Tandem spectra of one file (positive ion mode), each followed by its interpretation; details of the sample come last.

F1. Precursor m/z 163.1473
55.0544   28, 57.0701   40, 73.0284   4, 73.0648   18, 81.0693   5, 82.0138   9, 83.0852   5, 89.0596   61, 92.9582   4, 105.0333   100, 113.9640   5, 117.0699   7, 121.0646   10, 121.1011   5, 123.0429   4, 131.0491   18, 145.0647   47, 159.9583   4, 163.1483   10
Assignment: Low-mass fragments fit 121.1011 C9H13+, 57.0701 C4H9+, 55.0544 C4H7+. Retention 584 s.

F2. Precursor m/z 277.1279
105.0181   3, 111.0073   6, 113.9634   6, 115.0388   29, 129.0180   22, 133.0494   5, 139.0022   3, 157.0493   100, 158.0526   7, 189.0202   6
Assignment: Likely Triethyl citrate, CCOC(=O)CC(O)(CC(=O)OCC)C(=O)OCC (C12H20O7, [M+H]+). Class: Carboxylic acids and derivatives. (p = 0.75). Retention 585 s.
Peaks:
  m/z 157.0493 C7H9O4+
  m/z 133.0494 C5H9O4+
  m/z 129.0180 C5H5O4+
  m/z 115.0388 C5H7O3+
  m/z 111.0073 C5H3O3+
Chance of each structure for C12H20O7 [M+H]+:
  0.75 Triethyl citrate, CCOC(=O)CC(O)(CC(=O)OCC)C(=O)OCC
  0.25 none of these

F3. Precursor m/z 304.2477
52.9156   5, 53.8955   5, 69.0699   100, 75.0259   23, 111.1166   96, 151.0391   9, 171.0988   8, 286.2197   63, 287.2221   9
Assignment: Likely 2,2,4-Trimethyl-1,3-pentadienol diisobutyrate, CC(C)C(=O)OCC(C)(C)C(OC(=O)C(C)C)C(C)C or a close isomer (C16H30O4, [M+NH4]+). Class: Carboxylic acids and derivatives. (p = 0.75). Retention 585 s.
Peaks:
  m/z 111.1166 C8H15+
  m/z 69.0699 C5H9+
Chance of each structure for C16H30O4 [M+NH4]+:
  0.43 2,2,4-Trimethyl-1,3-pentadienol diisobutyrate, CC(C)C(=O)OCC(C)(C)C(OC(=O)C(C)C)C(C)C
  0.57 none of these

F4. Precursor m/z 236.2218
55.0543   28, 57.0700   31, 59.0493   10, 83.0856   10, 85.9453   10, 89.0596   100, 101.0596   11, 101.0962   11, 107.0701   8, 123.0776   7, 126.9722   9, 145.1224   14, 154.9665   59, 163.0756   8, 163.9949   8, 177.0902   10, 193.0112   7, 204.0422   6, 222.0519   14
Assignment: Tentatively 1-[2-(2-butoxyethoxy)ethoxy]butane, CCCCOCCOCCOCCCC or a related isomer (C12H26O3, [M+NH4]+). Class: Organooxygen compounds. (p = 0.51). Retention 586 s.
Peaks:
  m/z 107.0701 C4H11O3+
  m/z 101.0962 C6H13O+
  m/z 101.0596 C5H9O2+
  m/z 83.0856 C6H11+
  m/z 59.0493 C3H7O+
  m/z 57.0700 C4H9+
  m/z 55.0543 C4H7+
Chance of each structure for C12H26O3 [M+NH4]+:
  0.38 1-[2-(2-butoxyethoxy)ethoxy]butane, CCCCOCCOCCOCCCC
  0.62 none of these

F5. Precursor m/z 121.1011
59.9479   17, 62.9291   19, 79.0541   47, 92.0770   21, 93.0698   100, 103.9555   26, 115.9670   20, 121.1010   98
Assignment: The ion is C9H13+. A better scan would help confirm this. (p = 0.96). Retention 588 s.
Peaks:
  m/z 121.1010 precursor
  m/z 93.0698 C7H9+
  m/z 79.0541 C6H7+
Chance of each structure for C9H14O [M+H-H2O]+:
  0.05 cyclonona-2,6-dien-1-ol, OC1C=CCCC=CCC1
  0.03 nona-3,5,7-trien-2-ol, CC=CC=CC=CC(C)O
  0.92 none of these

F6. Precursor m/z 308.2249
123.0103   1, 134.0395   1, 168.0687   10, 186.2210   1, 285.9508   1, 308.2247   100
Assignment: Ion C15H34NO3S+, likely [M+H]+ of C15H33NO3S; structure open. Class: Organic sulfonic acids and derivatives. (p = 0.82). Retention 589 s.
Peaks:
  m/z 308.2247 precursor
  m/z 186.2210 C12H28N+
  m/z 168.0687 C5H14NO3S+
  m/z 123.0103 C3H7O3S+
Chance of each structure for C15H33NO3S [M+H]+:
  0.48 decyl-dimethyl-(3-sulfopropyl)azanium, CCCCCCCCCC[N+](C)(C)CCCS(=O)(=O)[O-]
  0.52 none of these

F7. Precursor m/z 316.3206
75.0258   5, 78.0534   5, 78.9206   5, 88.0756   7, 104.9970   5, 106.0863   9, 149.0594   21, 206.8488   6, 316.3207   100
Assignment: Ion formula probably C19H42NO2+. Retention 591 s.

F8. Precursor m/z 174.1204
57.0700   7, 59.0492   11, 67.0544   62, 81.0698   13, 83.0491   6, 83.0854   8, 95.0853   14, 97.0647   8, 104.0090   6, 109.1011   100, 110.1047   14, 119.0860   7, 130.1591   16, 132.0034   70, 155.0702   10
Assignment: Ion C9H17O3+, likely [M+H]+ of C9H16O3; structure open. What was isolated is the M+1 isotope of that ion. (p = 0.88). Retention 597 s.

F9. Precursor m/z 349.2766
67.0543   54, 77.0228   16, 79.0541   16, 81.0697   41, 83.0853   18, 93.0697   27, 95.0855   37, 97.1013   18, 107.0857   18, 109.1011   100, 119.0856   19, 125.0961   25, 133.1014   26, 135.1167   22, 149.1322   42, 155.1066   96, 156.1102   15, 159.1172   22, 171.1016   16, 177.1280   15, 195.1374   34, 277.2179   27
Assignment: Low-mass fragments fit 159.1172 C12H15+, 149.1322 C11H17+, 135.1167 C10H15+, 133.1014 C10H13+, 119.0856 C9H11+, 109.1011 C8H13+, 107.0857 C8H11+, 97.1013 C7H13+, 95.0855 C7H11+, 93.0697 C7H9+, 83.0853 C6H11+, 81.0697 C6H9+, 79.0541 C6H7+, 77.0228 C2H5O3+, 67.0543 C5H7+. Retention 601 s.

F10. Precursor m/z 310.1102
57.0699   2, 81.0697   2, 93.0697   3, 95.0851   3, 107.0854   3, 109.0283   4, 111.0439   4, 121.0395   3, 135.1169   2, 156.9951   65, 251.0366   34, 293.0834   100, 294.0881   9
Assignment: Tentatively 4-((4-Isopropoxyphenyl)sulfonyl)phenol, CC(C)Oc1ccc(S(=O)(=O)c2ccc(O)cc2)cc1 (C15H16O4S, [M+NH4]+). Class: Benzene and substituted derivatives. (p = 0.60). Retention 623 s.
Peaks:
  m/z 293.0834 C15H17O4S+
  m/z 251.0366 C12H11O4S+
  m/z 156.9951 C6H5O3S+
Chance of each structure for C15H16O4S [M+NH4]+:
  0.60 4-((4-Isopropoxyphenyl)sulfonyl)phenol, CC(C)Oc1ccc(S(=O)(=O)c2ccc(O)cc2)cc1
  0.40 none of these

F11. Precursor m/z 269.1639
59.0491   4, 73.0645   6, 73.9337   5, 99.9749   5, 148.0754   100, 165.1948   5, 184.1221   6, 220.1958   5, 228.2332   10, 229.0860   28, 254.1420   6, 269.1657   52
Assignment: Tentatively Michler`s ketone, CN(C)c1ccc(C(=O)c2ccc(N(C)C)cc2)cc1 (C17H20N2O, [M+H]+). Class: Benzene and substituted derivatives. (p = 0.66). Retention 638 s.
Peaks:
  m/z 269.1657 precursor
  m/z 148.0754 C9H10NO+
  m/z 73.0645 C4H9O+
Chance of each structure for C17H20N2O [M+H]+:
  0.66 Michler`s ketone, CN(C)c1ccc(C(=O)c2ccc(N(C)C)cc2)cc1
  0.06 1,3-diethyldiphenylurea, CCN(C(=O)N(CC)c1ccccc1)c1ccccc1
  0.28 none of these

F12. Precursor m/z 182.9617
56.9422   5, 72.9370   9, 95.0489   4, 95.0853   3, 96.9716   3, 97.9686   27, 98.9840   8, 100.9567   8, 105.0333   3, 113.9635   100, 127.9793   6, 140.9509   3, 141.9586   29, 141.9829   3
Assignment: Likely inorganic or metal-containing ion. (p = 0.80). Retention 644 s.

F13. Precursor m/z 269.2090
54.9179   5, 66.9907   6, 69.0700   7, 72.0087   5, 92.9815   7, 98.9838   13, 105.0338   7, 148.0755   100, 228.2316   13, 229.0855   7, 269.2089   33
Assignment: The ion is C14H30NaO3+. Another ion of the same compound would help confirm this. Retention 645 s.

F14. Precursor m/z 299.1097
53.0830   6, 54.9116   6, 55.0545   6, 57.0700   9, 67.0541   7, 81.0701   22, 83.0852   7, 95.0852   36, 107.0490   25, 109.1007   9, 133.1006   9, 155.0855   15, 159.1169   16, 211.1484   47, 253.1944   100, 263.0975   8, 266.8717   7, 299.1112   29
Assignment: Ion formula probably C12H20NaO7+. Another ion of the same compound would help confirm this. Retention 646 s.

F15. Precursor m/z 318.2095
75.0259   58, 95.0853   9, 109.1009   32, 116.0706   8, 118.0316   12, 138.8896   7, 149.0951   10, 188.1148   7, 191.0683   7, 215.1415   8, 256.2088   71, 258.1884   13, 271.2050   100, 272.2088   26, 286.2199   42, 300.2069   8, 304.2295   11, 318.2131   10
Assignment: Neutral losses: C2H4O2 to 258.1884. Low-mass fragments fit 116.0706 C5H10NO2+, 109.1009 C8H13+, 95.0853 C7H11+. Retention 655 s.

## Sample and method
Listed for the study as a whole: Aspergillaceae sp., Meruliaceae sp.
MS platform: Q Exactive Plus
This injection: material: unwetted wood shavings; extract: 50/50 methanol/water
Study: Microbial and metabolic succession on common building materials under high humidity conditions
